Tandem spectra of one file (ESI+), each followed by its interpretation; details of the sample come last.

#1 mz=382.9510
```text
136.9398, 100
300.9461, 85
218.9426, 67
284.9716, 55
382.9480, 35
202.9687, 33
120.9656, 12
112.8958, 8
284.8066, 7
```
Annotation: Likely inorganic or metal-containing ion. Eluted at 0.4 min.

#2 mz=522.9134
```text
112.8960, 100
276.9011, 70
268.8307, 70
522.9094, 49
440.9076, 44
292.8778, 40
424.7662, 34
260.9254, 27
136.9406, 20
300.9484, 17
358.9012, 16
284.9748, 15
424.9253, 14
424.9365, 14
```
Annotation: Likely inorganic or metal-containing ion. Eluted at 0.4 min.

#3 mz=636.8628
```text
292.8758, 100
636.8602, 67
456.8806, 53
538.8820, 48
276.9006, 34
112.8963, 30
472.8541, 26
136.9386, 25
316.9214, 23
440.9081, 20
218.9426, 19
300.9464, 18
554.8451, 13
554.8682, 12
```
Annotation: Likely inorganic or metal-containing ion. Eluted at 0.4 min.

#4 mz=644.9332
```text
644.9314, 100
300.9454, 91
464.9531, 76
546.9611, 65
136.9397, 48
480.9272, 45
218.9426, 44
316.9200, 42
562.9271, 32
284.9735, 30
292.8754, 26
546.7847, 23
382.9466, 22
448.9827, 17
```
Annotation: Likely inorganic or metal-containing ion. Eluted at 0.4 min.

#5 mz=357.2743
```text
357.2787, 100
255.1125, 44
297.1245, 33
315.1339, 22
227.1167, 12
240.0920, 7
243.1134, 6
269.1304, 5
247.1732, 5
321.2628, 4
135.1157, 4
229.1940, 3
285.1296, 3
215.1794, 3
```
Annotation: No confident formula. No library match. Eluted at 0.7 min.

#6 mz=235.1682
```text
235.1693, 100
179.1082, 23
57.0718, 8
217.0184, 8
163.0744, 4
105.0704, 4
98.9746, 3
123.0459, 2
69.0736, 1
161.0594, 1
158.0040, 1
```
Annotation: Tentatively 3,5-Ditert-butyl-4-hydroxybenzaldehyde, CC(C)(C)c1cc(C=O)cc(C(C)(C)C)c1O (C15H22O2, [M+H]+). Eluted at 1.0 min.

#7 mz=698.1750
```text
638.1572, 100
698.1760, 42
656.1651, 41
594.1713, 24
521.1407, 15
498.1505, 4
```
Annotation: Losses from the precursor: C2H2O to 656.1651, C2H4O2 to 638.1572. No confident formula. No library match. Eluted at 1.1 min.

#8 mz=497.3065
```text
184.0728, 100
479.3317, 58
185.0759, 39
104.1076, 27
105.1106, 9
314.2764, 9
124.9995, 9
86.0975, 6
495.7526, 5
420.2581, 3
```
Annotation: Low-mass fragments fit 104.1076 C5H14NO+, 86.0975 C5H12N+. Possible markers: 104.1076 (choline). No confident formula. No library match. Eluted at 1.7 min.

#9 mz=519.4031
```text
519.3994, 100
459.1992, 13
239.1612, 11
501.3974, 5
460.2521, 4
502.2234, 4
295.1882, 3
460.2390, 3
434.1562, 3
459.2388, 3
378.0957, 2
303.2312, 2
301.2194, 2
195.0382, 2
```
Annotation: Losses from the precursor: H2O to 501.3974. No confident formula. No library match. Eluted at 2.4 min.

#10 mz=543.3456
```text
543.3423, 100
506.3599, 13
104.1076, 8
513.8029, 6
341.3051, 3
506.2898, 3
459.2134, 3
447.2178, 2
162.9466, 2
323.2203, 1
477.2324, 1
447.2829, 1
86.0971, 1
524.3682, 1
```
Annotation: Low-mass fragments fit 104.1076 C5H14NO+, 86.0971 C5H12N+. Possible markers: 104.1076 (choline). No confident formula. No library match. Eluted at 2.5 min.

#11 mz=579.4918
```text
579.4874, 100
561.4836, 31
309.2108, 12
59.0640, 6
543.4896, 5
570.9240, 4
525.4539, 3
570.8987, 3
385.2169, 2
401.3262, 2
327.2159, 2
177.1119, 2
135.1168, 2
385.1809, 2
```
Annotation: Losses from the precursor: H2O to 561.4836. Low-mass fragments fit 135.1168 C10H15+. No confident formula. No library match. Eluted at 2.8 min.

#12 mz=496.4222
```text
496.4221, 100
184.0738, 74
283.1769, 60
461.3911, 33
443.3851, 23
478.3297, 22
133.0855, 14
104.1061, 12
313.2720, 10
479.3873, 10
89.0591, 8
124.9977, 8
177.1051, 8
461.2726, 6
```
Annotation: Low-mass fragments fit 104.1061 C5H14NO+, 89.0591 C4H9O2+. Possible markers: 104.1061 (choline). No confident formula. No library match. Eluted at 3.0 min.

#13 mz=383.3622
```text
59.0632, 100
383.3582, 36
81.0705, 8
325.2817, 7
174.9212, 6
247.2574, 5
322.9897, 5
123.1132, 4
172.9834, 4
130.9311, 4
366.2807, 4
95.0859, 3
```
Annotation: Ion formula probably C23H47N2O2+. Another ion of the same compound would help confirm this. Eluted at 4.2 min.

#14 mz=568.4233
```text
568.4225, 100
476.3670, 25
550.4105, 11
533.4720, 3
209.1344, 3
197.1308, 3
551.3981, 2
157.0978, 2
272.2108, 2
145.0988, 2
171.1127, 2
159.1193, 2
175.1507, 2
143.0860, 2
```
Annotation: Low-mass fragments fit 143.0860 C11H11+. No confident formula. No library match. Eluted at 4.6 min.

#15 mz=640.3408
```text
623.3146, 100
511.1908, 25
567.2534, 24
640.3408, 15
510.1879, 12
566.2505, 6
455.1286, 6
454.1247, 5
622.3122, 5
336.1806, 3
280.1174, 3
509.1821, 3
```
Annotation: Ranked ion formulas (unconfirmed): C31H50N3O11+ 0.21. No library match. Eluted at 4.8 min.

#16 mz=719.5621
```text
719.5649, 100 (C39H80N2O7P+ (precursor))
184.0732, 43 (C5H15NO4P+)
701.5565, 4 (C39H78N2O6P+ (H2O lost))
659.2571, 1
465.3426, 1
```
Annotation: Likely formula C39H79N2O7P ([M+H]+, ion C39H80N2O7P+). Eluted at 4.9 min.

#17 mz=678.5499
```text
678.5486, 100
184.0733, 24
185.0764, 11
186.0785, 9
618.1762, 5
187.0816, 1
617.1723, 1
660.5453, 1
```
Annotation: Ranked ion formulas (unconfirmed): C36H77N3O6P+ 0.11. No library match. Eluted at 5.3 min.

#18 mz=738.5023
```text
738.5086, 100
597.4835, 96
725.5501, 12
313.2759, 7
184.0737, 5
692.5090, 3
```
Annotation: Composition C41H73NO8P+; not identified further. Eluted at 6.1 min.

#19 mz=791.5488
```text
606.5527, 100
732.4965, 66 (C39H73O10P+•)
184.0727, 47 (C5H15NO4P+)
650.5256, 23 (C39H73NO4P+ (C2H7NO6 lost))
608.5071, 19
478.3250, 16
605.5530, 10
733.6031, 9
185.0742, 8
731.4814, 8 (C39H72O10P+ (C2H8N2 lost))
733.5571, 6
504.3420, 6
760.5897, 6
528.3383, 5
```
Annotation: Ion formula probably C41H80N2O10P+. Eluted at 6.7 min.

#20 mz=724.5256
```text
724.5229, 100 (C41H75NO7P+ (precursor))
361.2731, 95 (C23H37O3+)
364.2603, 58 (C18H39NO4P+)
583.5059, 36 (C39H67O3+ (C2H8NO4P lost))
484.2802, 10 (C25H43NO6P+)
279.2673, 5 (C19H35O+)
266.2836, 5 (C18H36N+)
706.5132, 5 (C41H73NO6P+ (H2O lost))
203.1792, 5 (C15H23+)
269.2258, 4
438.2955, 3
```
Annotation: A weak lead: PE O-36:5, C41H74NO7P, [M+H]+. Eluted at 6.8 min.

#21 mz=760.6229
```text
184.0734, 100 (C5H15NO4P+)
758.1425, 16
125.0005, 9 (C2H6O4P+)
496.3395, 6 (C24H51NO7P+)
184.9628, 5
86.0982, 4
```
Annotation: Probably PC O-35:1, C43H86NO7P, as [M+H]+. Eluted at 6.9 min.

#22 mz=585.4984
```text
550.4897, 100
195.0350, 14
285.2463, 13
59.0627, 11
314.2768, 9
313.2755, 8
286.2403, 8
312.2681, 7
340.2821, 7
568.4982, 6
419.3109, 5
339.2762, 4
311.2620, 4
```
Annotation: Ranked ion formulas (unconfirmed): C37H65N2O3+ 0.09. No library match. Eluted at 7.7 min.

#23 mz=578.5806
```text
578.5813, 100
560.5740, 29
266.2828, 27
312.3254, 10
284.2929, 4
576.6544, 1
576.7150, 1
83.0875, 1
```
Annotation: Losses from the precursor: H2O to 560.5740. Ranked ion formulas (unconfirmed): C38H76NO2+ 0.88. If C38H76NO2+: main product ions: 560.5740 C38H74NO+, 312.3254 C20H42NO+, 266.2828 C18H36N+. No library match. Eluted at 8.2 min.

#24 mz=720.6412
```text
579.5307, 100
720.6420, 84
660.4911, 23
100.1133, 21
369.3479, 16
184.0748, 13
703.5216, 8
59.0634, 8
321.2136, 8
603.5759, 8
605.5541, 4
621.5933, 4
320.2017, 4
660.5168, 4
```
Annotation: Ion formula probably C45H86NO5+. This scan alone may not settle the call. Eluted at 8.2 min.

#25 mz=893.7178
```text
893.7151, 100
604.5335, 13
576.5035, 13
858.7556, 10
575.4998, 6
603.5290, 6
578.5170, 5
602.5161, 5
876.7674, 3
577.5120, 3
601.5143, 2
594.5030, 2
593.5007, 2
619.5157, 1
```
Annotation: Composition C55H98NaO7+; not identified further. Another ion of the same compound would help confirm this. Eluted at 9.5 min.

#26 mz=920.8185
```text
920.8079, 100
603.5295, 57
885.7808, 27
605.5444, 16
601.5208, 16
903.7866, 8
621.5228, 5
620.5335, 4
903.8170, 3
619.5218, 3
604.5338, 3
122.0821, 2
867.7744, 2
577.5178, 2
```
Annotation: Ion formula probably C57H110NO7+. This scan alone may not settle the call. Eluted at 9.7 min.

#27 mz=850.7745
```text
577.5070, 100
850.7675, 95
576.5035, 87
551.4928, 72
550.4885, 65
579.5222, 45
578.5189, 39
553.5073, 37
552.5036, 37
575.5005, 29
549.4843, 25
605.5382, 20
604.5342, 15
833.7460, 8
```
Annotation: Composition C53H102NO6+; not identified further. Likely class: Glycerolipids. What was isolated is the M+2 isotope of that ion. Eluted at 10.4 min.

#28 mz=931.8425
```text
931.8402, 100 (C58H111N2O6+ (precursor))
632.5652, 31 (C40H74NO4+)
604.5338, 15 (C38H70NO4+)
631.5607, 15 (C36H75N2O6+)
603.5292, 9 (C34H71N2O6+)
914.8155, 4 (C58H108NO6+ (NH3 lost))
630.5437, 2 (C40H72NO4+)
658.5793, 2 (C42H76NO4+)
629.5399, 1
607.5552, 1
608.5587, 1 (C38H74NO4+)
609.5670, 1
59.0634, 1
606.5472, 1
```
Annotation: Ion formula probably C58H111N2O6+. Another ion of the same compound would help confirm this. Eluted at 10.8 min.

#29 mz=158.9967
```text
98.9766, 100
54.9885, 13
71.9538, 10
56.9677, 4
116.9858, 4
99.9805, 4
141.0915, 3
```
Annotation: Likely inorganic or metal-containing ion. Eluted at 12.7 min.

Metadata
Organism: Homo sapiens
Method: QTOF positive mode
Time: baseline before first ECT
Treatment: electroconvulsive therapy
Clinical group: treatment-resistant depression
Material: blood plasma
Data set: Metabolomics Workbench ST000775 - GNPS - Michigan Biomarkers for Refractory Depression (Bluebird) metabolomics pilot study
